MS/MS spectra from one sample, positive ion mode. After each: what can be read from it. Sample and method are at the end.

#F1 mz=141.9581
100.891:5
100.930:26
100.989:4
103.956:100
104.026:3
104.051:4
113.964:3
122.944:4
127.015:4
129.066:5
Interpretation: Reads as inorganic or metal-containing ion. A better scan would help confirm this. Observed at 663 s.

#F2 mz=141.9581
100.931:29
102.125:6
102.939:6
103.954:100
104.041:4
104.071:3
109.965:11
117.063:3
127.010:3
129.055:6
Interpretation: Reads as inorganic or metal-containing ion. A better scan would help confirm this. Observed at 672 s.

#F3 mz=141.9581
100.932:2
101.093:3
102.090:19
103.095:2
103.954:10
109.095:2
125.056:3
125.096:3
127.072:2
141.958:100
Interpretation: Reads as inorganic or metal-containing ion. A better scan would help confirm this. Observed at 670 s.

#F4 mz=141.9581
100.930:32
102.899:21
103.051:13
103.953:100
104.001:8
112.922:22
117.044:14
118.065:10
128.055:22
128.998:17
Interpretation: Reads as inorganic or metal-containing ion. Observed at 681 s.

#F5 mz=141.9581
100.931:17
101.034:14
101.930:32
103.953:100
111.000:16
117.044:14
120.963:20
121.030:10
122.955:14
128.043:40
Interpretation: Reads as inorganic or metal-containing ion. A better scan would help confirm this. Observed at 673 s.

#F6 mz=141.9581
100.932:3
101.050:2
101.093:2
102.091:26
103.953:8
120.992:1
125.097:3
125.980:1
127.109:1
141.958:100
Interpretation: Reads as inorganic or metal-containing ion. A better scan would help confirm this. Observed at 661 s.

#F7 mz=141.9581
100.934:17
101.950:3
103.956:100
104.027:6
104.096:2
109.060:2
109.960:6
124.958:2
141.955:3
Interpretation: Reads as inorganic or metal-containing ion. Observed at 654 s.

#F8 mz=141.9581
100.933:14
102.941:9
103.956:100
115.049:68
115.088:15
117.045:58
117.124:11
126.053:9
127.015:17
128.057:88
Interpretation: Reads as inorganic or metal-containing ion. A better scan would help confirm this. Observed at 664 s.

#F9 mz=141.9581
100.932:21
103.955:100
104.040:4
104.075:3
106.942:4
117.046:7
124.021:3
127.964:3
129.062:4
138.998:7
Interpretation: Reads as inorganic or metal-containing ion. Observed at 655 s.

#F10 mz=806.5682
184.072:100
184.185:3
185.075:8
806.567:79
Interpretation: Likely the lipid PC 38:6 (C46H80NO8P, [M+H]+). Observed at 659 s.

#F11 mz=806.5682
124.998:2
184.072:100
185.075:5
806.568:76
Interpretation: Ion C46H81NO8P+, likely [M+H]+ of C46H80NO8P; structure open. Observed at 676 s.

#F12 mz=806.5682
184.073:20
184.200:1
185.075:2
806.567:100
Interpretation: Ion C46H81NO8P+, likely [M+H]+ of C46H80NO8P; structure open. Class: Glycerophospholipids. Observed at 658 s.

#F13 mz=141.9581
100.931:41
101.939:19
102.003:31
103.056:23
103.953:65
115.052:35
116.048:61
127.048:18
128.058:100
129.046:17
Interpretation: Reads as inorganic or metal-containing ion. A better scan would help confirm this. Observed at 656 s.

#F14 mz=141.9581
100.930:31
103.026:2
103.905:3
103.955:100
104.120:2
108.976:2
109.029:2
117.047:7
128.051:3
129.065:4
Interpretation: Reads as inorganic or metal-containing ion. Observed at 680 s.

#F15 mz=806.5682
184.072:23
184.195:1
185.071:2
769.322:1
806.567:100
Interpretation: Ion C46H81NO8P+, likely [M+H]+ of C46H80NO8P; structure open. Class: Glycerophospholipids. Observed at 684 s.

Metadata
Species: Homo sapiens
Acquired on: 6520 Quadrupole Time-of-Flight LC/MS
Preparation in this study: Curcumin incubated with human liver microsomes in vitro; analysed by LC-QTOF MS on an Agilent 6520.
Study design: In vitro metabolism of curcumin by human liver microsomes, analysed by LC-MS to detect curcumin metabolites.
Material: human liver microsomes
Treatment: curcumin
Setting: in vitro incubation
Project: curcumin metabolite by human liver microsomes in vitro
